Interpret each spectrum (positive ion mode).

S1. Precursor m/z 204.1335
(70.0657,37) <C4H8N+>
(84.0447,14) <C4H6NO+>
(84.0812,100) <C5H10N+>
(84.9599,11)
(88.0872,33) <C3H10N3+>
(90.9769,13)
(115.0868,12) <C5H11N2O+>
(116.0706,43) <C5H10NO2+>
(129.1020,64) <C6H13N2O+>
(130.0860,31) <C6H12NO2+>
(131.0188,33)
(133.0971,9) <C5H13N2O2+>
(138.0545,10)
(141.1020,15) <C7H13N2O+>
(145.0167,13)
(147.1125,20) <C6H15N2O2+>
(149.0218,29)
(158.0922,7) <C6H12N3O2+>
(158.1283,17) <C7H16N3O+>
(163.9393,15)
(164.0701,9)
(172.1073,18) <C7H14N3O2+>
(176.0832,21)
(177.0788,14)
(185.0979,9)
(187.0808,41)
(187.1078,13) <C8H15N2O3+>
(204.1343,26) <C8H18N3O3+ (precursor)>
Annotation?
[M+H]+ of C8H17N3O3; a weak lead is GK dipeptide, NCCCCC(NC(=O)CN)C(=O)O or something close to it. Class: Carboxylic acids and derivatives. Confidence 0.67. Eluted at 1.2 min.
Structure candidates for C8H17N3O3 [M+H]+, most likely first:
0.67 GK dipeptide, NCCCCC(NC(=O)CN)C(=O)O
0.33 other

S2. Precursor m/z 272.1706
(60.0561,4)
(70.0656,68) <C4H8N+>
(84.0812,8) <C5H10N+>
(90.9768,17)
(110.0713,27) <C5H8N3+>
(112.0870,5) <C5H10N3+>
(116.0705,21) <C5H10NO2+>
(129.1020,6) <C6H13N2O+>
(130.0860,4) <C6H12NO2+>
(140.0818,5) <C6H10N3O+>
(158.0924,17) <C6H12N3O2+>
(175.1186,100) <C6H15N4O2+>
(185.0590,5)
(203.0697,25)
(213.1235,18) <C10H17N2O3+>
(221.0802,5)
(231.9260,22)
(245.0560,5)
(249.9377,26)
(254.1604,6) <C11H20N5O2+>
(255.1062,5)
(255.1445,24) <C11H19N4O3+>
(272.1713,100) <C11H22N5O3+ (precursor)>
Best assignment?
[M+H]+ of C11H21N5O3; probably Prolylarginine, N=C(N)NCCCC(NC(=O)C1CCCN1)C(=O)O or a near isomer. Class: Carboxylic acids and derivatives. Confidence 0.74. Eluted at 1.2 min.
Structure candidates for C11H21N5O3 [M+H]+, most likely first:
0.26 NC(N)=NCCCC(N)C(=O)N1CCCC1C(=O)O
0.11 Prolylarginine, N=C(N)NCCCC(NC(=O)C1CCCN1)C(=O)O
0.63 other

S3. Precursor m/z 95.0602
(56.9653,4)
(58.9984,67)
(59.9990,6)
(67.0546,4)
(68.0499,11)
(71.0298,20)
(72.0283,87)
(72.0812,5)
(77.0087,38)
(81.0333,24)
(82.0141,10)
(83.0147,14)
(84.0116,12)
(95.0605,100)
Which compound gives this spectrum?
Best ion formula, uncertain: C5H7N2+. This ion alone may not settle the call. Much of the strong signal is not assigned to this ion. Eluted at 1.3 min.

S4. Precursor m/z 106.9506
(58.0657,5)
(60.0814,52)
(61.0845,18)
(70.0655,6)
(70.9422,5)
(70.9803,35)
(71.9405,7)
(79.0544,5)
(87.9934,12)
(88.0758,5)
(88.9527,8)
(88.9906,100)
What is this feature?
No annotation. Eluted at 1.3 min.

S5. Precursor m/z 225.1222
(84.0811,100) <C5H10N+>
(96.0446,29) <C5H6NO+>
(102.0553,6) <C4H8NO2+>
(112.0506,20)
(129.1020,5) <C6H13N2O+>
(130.0860,79) <C6H12NO2+>
(150.0259,7)
(180.1016,5) <C10H14NO2+>
(209.1284,7)
(225.1219,31) <C11H17N2O3+ (precursor)>
Identity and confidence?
Composition C11H17N2O3+; not identified further. Class: Carboxylic acids and derivatives. Confidence 1.00. Eluted at 1.3 min.
Structure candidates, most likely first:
0.30 2-amino-6-(3-hydroxypyridin-1-ium-1-yl)hexanoic acid, NC(CCCC[n+]1cccc(O)c1)C(=O)O as [M]+
0.04 NC(CCCCn1ccc(=O)cc1)C(=O)O as [M+H]+ (in silico)
0.66 other

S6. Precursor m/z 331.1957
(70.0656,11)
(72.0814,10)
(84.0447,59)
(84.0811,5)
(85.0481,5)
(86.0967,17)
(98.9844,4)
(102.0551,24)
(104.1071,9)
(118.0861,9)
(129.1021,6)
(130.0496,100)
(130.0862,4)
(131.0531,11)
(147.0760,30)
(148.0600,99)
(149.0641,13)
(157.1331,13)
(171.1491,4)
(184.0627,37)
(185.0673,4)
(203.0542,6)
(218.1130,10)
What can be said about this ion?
Small ions: 147.0760 C5H11N2O3+, 130.0496 C5H8NO3+, 129.1021 C6H13N2O+, 118.0861 C5H12NO2+, 104.1071 C5H14NO+, 102.0551 C4H8NO2+, 86.0967 C5H12N+, 84.0811 C5H10N+, 84.0447 C4H6NO+, 72.0814 C4H10N+, 70.0656 C4H8N+. Possible markers: 86.0967 (leucine or isoleucine immonium), 84.0447 (glutamate or glutamine fragment). Eluted at 1.4 min.

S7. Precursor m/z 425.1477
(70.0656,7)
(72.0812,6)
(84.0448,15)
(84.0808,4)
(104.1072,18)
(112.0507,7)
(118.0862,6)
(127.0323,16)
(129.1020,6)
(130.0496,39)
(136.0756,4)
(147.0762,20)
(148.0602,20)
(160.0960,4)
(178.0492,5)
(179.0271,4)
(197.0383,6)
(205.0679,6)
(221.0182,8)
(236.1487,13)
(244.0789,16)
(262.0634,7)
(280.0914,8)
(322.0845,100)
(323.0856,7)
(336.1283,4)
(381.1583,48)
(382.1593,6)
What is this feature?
Precursor loses CO2 to 381.1583. Small ions: 147.0762 C5H11N2O3+, 130.0496 C5H8NO3+, 129.1020 C6H13N2O+, 118.0862 C5H12NO2+, 112.0507 C4H6N3O+, 104.1072 C5H14NO+, 84.0448 C4H6NO+, 72.0812 C4H10N+, 70.0656 C4H8N+. Possible markers: 104.1072 (choline), 84.0448 (glutamate or glutamine fragment). Candidate ion formulas, none certain: C18H25N4O6S+ (94% of fragment height). Eluted at 1.5 min.

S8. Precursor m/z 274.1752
(58.0658,6) <C3H8N+>
(60.0814,6) <C3H10N+>
(70.0657,20) <C4H8N+>
(72.0813,39) <C4H10N+>
(84.0447,12) <C4H6NO+>
(84.0811,9) <C5H10N+>
(86.0968,100) <C5H12N+>
(115.0867,14) <C5H11N2O+>
(116.0706,16) <C5H10NO2+>
(118.0863,12) <C5H12NO2+>
(125.0598,7) <C7H9O2+>
(125.0704,8) <C6H9N2O+>
(129.1021,23) <C6H13N2O+>
(130.0497,9) <C5H8NO3+>
(132.1019,8) <C6H14NO2+>
(134.0603,6) <C8H8NO+>
(140.0688,5)
(145.0283,6) <C9H5O2+>
(157.0971,8) <C7H13N2O2+>
(157.1333,61) <C8H17N2O+>
(158.0808,32) <C7H12NO3+>
(161.0917,23) <C6H13N2O3+>
(175.1057,12)
(176.0912,20) <C7H14NO4+>
(184.0638,10)
(187.0363,72)
(203.1392,7) <C9H19N2O3+>
(228.0793,52)
Annotation?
Best ion formula, uncertain: C12H24N3O4+. Confidence 0.59. Eluted at 1.6 min.
Structure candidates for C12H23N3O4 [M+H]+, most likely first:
0.14 Leu-Ala-Ala, CC(C)CC(N)C(=O)NC(C)C(=O)NC(C)C(=O)O
0.09 Ile-Ala-Ala, CCC(C)C(N)C(=O)NC(C)C(=O)NC(C)C(=O)O
0.07 Ala-Ala-Ile, CCC(C)C(NC(=O)C(C)NC(=O)C(C)N)C(=O)O
0.06 Ala-Ile-Ala, CCC(C)C(NC(=O)C(C)N)C(=O)NC(C)C(=O)O
0.64 other

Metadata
The study covers: Bacteria, Fungi
Acquired on: Q Exactive Plus
Study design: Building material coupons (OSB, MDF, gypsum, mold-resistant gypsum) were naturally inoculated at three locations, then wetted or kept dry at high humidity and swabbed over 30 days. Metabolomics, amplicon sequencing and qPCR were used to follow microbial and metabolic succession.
Material: building material coupon swab
Setting: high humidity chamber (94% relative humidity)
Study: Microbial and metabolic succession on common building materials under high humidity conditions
